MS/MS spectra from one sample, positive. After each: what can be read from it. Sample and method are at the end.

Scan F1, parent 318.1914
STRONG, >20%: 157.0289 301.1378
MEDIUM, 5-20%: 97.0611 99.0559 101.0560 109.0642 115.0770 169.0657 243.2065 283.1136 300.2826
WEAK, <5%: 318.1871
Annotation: The ion is C15H28NO6+. This scan alone may not settle the call. Much of the strong signal is not assigned to this ion. RT = 2.9 min

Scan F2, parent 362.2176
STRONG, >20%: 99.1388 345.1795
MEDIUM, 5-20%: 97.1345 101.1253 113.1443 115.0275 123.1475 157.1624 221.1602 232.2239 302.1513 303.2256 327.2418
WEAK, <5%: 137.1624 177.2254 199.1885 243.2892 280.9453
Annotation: The ion is C17H32NO7+. This scan alone may not settle the call. RT = 2.5 min

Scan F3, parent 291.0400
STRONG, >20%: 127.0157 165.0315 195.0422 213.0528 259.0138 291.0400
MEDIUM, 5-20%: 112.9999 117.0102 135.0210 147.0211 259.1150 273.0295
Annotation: Likely metal adduct ion. Estimated probability 0.50. RT = 2.4 min

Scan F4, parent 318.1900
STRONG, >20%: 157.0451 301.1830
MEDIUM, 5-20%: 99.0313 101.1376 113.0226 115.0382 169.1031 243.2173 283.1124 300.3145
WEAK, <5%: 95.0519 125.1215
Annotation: The ion is C15H28NO6+. This scan alone may not settle the call. Much of the strong signal is not assigned to this ion. RT = 2.4 min

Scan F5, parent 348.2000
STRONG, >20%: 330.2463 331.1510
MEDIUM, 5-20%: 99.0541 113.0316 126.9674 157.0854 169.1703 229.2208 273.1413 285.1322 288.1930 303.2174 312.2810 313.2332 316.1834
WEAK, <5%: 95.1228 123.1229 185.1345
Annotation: Ion formula probably C16H30NO7+. This scan alone may not settle the call. Much of the strong signal is not assigned to this ion. RT = 3.0 min

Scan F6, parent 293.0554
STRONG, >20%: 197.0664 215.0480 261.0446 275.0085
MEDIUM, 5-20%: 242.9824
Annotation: Likely inorganic or metal-containing ion. This scan alone may not settle the call. Estimated probability 0.78. RT = 2.5 min

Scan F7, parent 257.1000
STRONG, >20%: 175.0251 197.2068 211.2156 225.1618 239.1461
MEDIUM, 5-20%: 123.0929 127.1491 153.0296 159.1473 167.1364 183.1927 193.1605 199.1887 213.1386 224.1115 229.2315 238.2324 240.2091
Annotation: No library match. Formula: undetermined. RT = 2.7 min

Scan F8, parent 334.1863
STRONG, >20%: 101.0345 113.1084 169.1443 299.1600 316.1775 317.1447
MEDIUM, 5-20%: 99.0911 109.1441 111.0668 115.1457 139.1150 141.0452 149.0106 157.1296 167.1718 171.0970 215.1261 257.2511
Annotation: Ion formula probably C15H28NO7+. This scan alone may not settle the call. RT = 2.9 min

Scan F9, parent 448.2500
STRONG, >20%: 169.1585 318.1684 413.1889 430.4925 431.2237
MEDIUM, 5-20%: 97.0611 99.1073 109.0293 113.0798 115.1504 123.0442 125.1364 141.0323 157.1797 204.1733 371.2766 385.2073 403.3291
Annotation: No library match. Formula: undetermined. Losses from the precursor: NH3 to 431.2237. Low-mass fragments fit 109.0293 C6H5O2+. RT = 3.1 min

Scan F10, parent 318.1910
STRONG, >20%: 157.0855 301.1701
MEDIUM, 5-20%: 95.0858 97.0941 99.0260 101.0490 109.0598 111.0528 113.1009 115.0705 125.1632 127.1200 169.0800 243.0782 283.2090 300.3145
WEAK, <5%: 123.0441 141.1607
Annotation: The ion is C15H28NO6+. This scan alone may not settle the call. Much of the strong signal is not assigned to this ion. RT = 3.3 min

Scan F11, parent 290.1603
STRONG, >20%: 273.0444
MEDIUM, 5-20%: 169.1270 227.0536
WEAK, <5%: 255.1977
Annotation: The ion is C13H24NO6+. This scan alone may not settle the call. Much of the strong signal is not assigned to this ion. RT = 3.4 min

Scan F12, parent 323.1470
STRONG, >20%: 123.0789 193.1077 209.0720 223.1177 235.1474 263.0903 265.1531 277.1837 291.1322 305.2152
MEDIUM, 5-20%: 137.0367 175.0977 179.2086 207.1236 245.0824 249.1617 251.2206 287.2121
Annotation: Ion formula probably C15H24NaO6+. This scan alone may not settle the call. RT = 2.8 min

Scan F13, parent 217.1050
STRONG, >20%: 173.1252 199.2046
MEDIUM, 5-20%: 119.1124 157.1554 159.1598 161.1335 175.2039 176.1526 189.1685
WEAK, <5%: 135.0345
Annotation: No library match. Formula: undetermined. RT = 2.6 min

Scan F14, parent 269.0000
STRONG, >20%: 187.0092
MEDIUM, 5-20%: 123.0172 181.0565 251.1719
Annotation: Reads as salt cluster ion (C6H9O6Na4+). This scan alone may not settle the call. Estimated probability 0.90. RT = 2.8 min

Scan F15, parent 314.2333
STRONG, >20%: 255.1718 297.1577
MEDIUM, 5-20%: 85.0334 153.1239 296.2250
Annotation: Ion formula probably C17H32NO4+. This scan alone may not settle the call. Much of the strong signal is not assigned to this ion. RT = 3.2 min

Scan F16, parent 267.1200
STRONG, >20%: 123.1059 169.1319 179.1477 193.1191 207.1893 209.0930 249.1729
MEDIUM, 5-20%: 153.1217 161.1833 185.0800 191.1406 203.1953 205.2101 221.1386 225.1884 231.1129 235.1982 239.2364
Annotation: The ion is C12H20NaO5+. This scan alone may not settle the call. Much of the strong signal is not assigned to this ion. RT = 2.8 min

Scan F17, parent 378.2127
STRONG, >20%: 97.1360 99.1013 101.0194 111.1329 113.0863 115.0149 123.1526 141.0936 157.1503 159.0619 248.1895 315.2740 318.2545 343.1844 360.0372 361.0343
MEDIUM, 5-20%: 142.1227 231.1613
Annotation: Ion formula probably C17H32NO8+. This scan alone may not settle the call. Much of the strong signal is not assigned to this ion. RT = 3.2 min

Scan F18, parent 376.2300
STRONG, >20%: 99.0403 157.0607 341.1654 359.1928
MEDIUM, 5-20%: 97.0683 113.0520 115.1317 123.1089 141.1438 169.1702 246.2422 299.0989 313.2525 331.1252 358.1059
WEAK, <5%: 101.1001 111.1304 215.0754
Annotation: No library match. Formula: undetermined. Low-mass fragments fit 169.1702 C10H21N2+, 157.0607 C6H9N2O3+. RT = 1.9 min

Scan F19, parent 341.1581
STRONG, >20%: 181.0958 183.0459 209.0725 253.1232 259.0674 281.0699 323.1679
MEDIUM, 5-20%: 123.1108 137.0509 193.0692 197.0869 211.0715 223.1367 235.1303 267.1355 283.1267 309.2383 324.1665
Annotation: Ion formula probably C15H26NaO7+. This scan alone may not settle the call. Much of the strong signal is not assigned to this ion. RT = 2.8 min

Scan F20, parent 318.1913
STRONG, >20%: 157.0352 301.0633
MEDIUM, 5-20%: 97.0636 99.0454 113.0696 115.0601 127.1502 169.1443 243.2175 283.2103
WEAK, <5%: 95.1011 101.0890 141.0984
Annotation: The ion is C15H28NO6+. This scan alone may not settle the call. Much of the strong signal is not assigned to this ion. RT = 2.1 min

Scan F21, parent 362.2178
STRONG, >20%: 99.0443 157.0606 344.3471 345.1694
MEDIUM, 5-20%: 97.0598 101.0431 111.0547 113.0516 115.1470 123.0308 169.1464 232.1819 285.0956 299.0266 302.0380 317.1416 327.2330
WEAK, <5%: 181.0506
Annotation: The ion is C17H32NO7+. This scan alone may not settle the call. Much of the strong signal is not assigned to this ion. RT = 3.2 min

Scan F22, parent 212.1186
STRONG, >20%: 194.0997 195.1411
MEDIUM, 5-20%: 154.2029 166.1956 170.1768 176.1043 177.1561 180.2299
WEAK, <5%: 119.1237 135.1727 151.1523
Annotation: Ion formula probably C13H14N3+. This scan alone may not settle the call. Much of the strong signal is not assigned to this ion. RT = 3.0 min

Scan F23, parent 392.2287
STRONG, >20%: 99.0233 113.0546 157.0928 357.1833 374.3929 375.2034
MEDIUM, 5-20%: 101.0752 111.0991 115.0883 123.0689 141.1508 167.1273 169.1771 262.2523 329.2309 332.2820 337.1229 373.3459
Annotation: Ion formula probably C19H30N5O4+. This scan alone may not settle the call. RT = 2.9 min

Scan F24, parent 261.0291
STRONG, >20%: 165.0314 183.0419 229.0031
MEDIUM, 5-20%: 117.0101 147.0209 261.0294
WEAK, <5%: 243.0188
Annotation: Likely metal adduct ion. Estimated probability 0.72. RT = 2.3 min

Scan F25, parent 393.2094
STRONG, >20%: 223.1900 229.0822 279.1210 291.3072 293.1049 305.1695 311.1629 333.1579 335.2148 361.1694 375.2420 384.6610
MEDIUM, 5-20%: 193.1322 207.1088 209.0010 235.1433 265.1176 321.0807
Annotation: The ion is C16H34NaO9+. This ion alone may not settle the call. RT = 2.6 min

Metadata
Sample origin: Homo sapiens
Mass spectrometer: LTQ Velos ETD
Material: blood plasma
Method: LC-MS/MS lipidomics, positive mode
Data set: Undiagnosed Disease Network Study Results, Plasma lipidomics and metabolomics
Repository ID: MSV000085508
